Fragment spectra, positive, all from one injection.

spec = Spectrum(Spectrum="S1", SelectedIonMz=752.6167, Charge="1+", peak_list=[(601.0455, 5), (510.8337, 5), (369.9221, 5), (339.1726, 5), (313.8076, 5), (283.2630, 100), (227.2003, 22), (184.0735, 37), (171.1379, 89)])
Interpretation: Formula candidates: C41H87NO8P+, score 0.30. RT 38.9 min.

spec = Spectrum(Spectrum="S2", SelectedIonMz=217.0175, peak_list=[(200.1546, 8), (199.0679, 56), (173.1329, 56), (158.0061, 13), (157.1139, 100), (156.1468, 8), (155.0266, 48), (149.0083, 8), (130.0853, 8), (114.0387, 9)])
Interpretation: No confident match or formula. RT 38.8 min.

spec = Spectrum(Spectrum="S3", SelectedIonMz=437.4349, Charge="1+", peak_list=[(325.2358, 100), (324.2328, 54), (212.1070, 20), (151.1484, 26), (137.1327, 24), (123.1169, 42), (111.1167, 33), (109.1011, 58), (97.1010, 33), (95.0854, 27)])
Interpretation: Ion C29H57O2+, likely [M+H]+ of C29H56O2; structure open. (p = 0.73). RT 39.0 min.
Peak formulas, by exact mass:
- m/z 95.0854 C7H11+
- m/z 97.1010 C7H13+
- m/z 109.1011 C8H13+
- m/z 111.1167 C8H15+
- m/z 123.1169 C9H15+
- m/z 137.1327 C10H17+
- m/z 151.1484 C11H19+

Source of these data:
Source: Homo sapiens
Acquired on: LTQ Orbitrap Velos
Study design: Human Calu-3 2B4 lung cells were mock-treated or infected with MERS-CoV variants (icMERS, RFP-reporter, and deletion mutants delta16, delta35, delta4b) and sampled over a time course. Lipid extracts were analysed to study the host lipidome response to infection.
Treatment: mock infection
Material: Calu-3 2B4 cells
Time: 0 hours
Method: lipidomics, positive mode
Dataset: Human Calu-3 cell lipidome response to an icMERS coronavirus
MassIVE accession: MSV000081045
